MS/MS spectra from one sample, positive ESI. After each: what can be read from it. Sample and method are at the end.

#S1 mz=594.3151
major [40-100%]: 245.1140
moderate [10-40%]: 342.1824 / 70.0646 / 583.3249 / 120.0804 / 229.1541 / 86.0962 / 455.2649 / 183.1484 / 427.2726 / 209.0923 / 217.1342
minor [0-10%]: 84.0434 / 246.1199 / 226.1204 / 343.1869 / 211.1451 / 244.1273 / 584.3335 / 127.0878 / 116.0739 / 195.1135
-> By mass alone: 120.0804 C8H10N+, 86.0962 C5H12N+, 70.0646 C4H8N+. tR 3.9 min.

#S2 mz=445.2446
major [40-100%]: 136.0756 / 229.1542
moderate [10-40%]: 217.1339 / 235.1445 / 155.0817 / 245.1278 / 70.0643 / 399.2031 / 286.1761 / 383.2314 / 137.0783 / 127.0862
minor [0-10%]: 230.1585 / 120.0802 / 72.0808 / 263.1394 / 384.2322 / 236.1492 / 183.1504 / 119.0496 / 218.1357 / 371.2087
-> Tentative formulas, best first: C23H33N4O5+, score 0.09. Losses from the precursor: C2H6O to 399.2031. By mass alone: 72.0808 C4H10N+, 70.0643 C4H8N+. tR 3.8 min.

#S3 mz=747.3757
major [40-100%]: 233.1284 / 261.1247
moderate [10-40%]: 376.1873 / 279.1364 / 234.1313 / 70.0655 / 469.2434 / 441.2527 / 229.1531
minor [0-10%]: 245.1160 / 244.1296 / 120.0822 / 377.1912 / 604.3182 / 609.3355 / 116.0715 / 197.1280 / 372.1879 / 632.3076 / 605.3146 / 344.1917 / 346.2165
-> Tentative composition C39H51N6O9+. A better scan would help confirm this. Estimated probability 0.73. tR 4.1 min.
Fragment ions: m/z 632.3076 C34H42N5O7+; m/z 372.1879 C15H26N5O6+; m/z 346.2165 C24H28NO+; m/z 261.1247 C14H17N2O3+; m/z 244.1296 C10H18N3O4+; m/z 233.1284 C13H17N2O2+; m/z 197.1280 C10H17N2O2+; m/z 116.0715 C5H10NO2+; m/z 70.0655 C4H8N+

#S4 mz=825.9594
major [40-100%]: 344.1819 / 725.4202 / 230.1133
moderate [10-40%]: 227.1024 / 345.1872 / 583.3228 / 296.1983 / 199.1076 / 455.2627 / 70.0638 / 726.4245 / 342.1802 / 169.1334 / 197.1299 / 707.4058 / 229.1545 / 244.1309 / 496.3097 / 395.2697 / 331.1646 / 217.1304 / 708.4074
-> By mass alone: 70.0638 C4H8N+. tR 4.1 min.

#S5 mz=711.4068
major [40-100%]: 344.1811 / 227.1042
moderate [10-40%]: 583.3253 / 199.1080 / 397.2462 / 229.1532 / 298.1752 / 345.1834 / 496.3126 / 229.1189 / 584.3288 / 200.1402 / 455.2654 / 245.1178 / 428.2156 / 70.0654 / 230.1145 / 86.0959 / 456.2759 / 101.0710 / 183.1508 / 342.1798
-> By mass alone: 101.0710 C4H9N2O+, 86.0959 C5H12N+, 70.0654 C4H8N+. tR 4.1 min.

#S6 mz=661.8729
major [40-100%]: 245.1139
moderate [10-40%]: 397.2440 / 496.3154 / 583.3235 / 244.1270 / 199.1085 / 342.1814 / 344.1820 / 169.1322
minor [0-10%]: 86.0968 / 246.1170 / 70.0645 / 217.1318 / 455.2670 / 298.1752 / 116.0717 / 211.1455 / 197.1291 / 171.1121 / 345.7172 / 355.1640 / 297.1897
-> By mass alone: 116.0717 C5H10NO2+, 86.0968 C5H12N+, 70.0645 C4H8N+. tR 3.9 min.

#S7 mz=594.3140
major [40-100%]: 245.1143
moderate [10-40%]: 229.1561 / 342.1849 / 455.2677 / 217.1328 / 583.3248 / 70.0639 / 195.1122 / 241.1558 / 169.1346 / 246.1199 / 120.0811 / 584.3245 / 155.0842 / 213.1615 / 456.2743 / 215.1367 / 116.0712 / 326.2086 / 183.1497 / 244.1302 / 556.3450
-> Tentative composition C27H48NO13+. The call may need more than this one scan. Some main peaks are unassigned, so the spectrum may be mixed. tR 3.9 min.

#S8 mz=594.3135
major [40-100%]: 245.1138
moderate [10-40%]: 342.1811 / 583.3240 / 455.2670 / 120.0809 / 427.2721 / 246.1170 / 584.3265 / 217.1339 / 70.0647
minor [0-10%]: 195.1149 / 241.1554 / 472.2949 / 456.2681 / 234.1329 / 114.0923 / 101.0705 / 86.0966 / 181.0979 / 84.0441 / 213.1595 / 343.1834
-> By mass alone: 120.0809 C8H10N+, 114.0923 C6H12NO+, 101.0705 C4H9N2O+, 86.0966 C5H12N+, 84.0441 C4H6NO+, 70.0647 C4H8N+. tR 4.2 min.

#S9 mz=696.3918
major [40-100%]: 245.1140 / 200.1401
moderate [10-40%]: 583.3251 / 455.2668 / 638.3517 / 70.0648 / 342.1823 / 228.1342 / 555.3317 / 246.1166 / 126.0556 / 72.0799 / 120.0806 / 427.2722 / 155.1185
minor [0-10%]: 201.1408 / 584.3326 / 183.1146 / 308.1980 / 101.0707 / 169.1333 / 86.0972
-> By mass alone: 155.1185 C8H15N2O+, 126.0556 C6H8NO2+, 120.0806 C8H10N+, 101.0707 C4H9N2O+, 86.0972 C5H12N+, 72.0799 C4H10N+, 70.0648 C4H8N+. tR 4.2 min.

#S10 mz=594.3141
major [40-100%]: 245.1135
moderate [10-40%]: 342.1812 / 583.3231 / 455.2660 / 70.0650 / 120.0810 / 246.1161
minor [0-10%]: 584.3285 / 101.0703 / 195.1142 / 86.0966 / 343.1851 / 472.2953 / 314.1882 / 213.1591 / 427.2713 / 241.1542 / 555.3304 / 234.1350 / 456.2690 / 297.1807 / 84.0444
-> By mass alone: 120.0810 C8H10N+, 101.0703 C4H9N2O+, 86.0966 C5H12N+, 70.0650 C4H8N+. tR 4.2 min.

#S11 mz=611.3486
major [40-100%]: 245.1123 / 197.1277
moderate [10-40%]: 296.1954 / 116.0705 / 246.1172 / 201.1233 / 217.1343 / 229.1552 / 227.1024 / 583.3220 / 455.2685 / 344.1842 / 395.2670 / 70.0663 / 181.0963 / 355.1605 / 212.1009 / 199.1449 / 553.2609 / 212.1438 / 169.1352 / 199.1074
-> By mass alone: 116.0705 C5H10NO2+, 70.0663 C4H8N+. tR 3.9 min.

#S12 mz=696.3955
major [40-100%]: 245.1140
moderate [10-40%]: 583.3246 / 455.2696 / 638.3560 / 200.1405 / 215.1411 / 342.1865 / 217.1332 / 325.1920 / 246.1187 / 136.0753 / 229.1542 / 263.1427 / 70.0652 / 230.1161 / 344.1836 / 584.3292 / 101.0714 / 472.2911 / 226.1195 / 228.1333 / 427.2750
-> By mass alone: 101.0714 C4H9N2O+, 70.0652 C4H8N+. tR 4.1 min.

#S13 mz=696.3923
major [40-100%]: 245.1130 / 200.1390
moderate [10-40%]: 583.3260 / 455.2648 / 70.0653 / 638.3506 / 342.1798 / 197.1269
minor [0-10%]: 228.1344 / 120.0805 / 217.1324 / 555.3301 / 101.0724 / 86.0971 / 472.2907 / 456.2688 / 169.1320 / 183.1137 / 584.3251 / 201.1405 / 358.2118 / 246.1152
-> Tentative composition C36H58NO12+. The call may need more than this one scan. Estimated probability 0.52. tR 4.2 min.
Fragment ions: m/z 638.3506 C33H52NO11+ (loss of C3H6O); m/z 584.3251 C33H46NO8+; m/z 583.3260 C34H47O8+; m/z 555.3301 C33H47O7+; m/z 472.2907 C24H42NO8+; m/z 455.2648 C24H39O8+

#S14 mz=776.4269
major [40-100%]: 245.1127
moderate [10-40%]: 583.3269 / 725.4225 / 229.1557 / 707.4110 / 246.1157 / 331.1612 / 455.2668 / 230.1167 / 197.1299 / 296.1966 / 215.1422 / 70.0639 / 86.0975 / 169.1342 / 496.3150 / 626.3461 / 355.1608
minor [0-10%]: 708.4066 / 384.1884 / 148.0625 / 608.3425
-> By mass alone: 169.1342 C9H17N2O+, 86.0975 C5H12N+, 70.0639 C4H8N+. tR 3.9 min.

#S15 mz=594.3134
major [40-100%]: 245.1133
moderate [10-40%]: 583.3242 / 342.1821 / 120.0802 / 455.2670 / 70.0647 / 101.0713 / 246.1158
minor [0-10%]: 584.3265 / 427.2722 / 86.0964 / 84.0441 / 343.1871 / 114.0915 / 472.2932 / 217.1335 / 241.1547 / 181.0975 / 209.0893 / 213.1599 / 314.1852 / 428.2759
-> By mass alone: 120.0802 C8H10N+, 101.0713 C4H9N2O+, 86.0964 C5H12N+, 84.0441 C4H6NO+, 70.0647 C4H8N+. tR 4.1 min.

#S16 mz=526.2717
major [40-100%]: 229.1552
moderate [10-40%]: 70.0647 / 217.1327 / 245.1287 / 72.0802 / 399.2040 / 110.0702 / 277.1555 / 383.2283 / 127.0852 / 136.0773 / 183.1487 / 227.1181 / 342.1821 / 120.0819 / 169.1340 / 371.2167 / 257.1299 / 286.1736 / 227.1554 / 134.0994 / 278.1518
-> By mass alone: 120.0819 C8H10N+, 72.0802 C4H10N+, 70.0647 C4H8N+. tR 4.0 min.

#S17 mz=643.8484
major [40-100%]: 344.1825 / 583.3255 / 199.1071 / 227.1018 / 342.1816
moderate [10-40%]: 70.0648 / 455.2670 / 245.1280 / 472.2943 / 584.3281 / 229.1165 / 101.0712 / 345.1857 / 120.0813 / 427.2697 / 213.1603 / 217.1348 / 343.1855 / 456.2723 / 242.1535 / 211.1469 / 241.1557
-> By mass alone: 120.0813 C8H10N+, 101.0712 C4H9N2O+, 70.0648 C4H8N+. tR 4.2 min.

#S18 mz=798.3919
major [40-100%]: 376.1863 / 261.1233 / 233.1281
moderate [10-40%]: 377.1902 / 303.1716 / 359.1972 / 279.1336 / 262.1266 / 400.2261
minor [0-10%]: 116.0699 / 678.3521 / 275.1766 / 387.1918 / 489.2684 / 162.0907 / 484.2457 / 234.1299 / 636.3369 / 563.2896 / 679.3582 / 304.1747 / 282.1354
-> Ion C40H56N5O12+, likely [M+H]+ of C40H55N5O12; structure open. Estimated probability 0.85. tR 4.1 min.
Structure candidates for C40H55N5O12 [M+H]+, most likely first: CC(C)CC(NC(=O)C(Cc1ccccc1)NCC(=O)C(O)C(O)C(O)CO)C(=O)N1CCCC1C(=O)NC(Cc1ccc(O)cc1)C(=O)N1CCCC1C(=O)O (in silico), p=0.11; not listed, p=0.89
Fragment ions: m/z 387.1918 C21H27N2O5+; m/z 376.1863 C19H26N3O5+; m/z 279.1336 C14H19N2O4+; m/z 275.1766 C16H23N2O2+; m/z 261.1233 C14H17N2O3+; m/z 233.1281 C13H17N2O2+; m/z 162.0907 C10H12NO+; m/z 116.0699 C5H10NO2+

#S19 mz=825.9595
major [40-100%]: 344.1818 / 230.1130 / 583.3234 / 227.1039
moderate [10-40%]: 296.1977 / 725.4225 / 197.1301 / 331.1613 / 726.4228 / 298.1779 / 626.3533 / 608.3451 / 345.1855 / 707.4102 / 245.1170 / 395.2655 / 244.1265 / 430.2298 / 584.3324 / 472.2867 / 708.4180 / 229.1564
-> No confident match or formula. tR 4.0 min.

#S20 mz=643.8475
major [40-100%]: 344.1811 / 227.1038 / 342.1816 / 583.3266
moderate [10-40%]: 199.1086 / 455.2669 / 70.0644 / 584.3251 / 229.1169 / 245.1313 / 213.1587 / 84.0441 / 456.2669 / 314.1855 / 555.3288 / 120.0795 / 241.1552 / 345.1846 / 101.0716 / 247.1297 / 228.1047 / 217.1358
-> By mass alone: 101.0716 C4H9N2O+, 84.0441 C4H6NO+, 70.0644 C4H8N+. tR 4.2 min.

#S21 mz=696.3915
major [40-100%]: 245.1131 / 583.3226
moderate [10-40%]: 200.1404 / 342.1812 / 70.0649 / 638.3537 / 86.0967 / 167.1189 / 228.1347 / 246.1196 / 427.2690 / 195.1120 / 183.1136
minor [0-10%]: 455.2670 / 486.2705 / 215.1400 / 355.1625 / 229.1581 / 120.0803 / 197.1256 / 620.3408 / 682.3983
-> By mass alone: 167.1189 C9H15N2O+, 120.0803 C8H10N+, 86.0967 C5H12N+, 70.0649 C4H8N+. tR 4.1 min.

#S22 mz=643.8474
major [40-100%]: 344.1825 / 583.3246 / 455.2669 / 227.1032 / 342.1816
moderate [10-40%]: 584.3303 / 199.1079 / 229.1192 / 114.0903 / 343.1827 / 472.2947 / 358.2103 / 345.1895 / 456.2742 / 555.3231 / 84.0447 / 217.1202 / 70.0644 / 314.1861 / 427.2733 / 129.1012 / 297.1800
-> By mass alone: 84.0447 C4H6NO+, 70.0644 C4H8N+. tR 4.2 min.

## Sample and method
Acquired on: impact
Study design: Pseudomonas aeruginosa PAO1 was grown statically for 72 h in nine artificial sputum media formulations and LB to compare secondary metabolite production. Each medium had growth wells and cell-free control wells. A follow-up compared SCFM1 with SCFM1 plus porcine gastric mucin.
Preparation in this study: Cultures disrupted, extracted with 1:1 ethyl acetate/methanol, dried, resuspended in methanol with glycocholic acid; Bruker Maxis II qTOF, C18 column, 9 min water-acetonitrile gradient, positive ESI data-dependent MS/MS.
Setting: static 24-well plate, 37 C
Medium: LB
Run type: medium control
Time: 72 h
Title: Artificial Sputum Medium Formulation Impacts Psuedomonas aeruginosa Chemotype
Tags: artificial sputum medium, ASM, Biofilm
MassIVE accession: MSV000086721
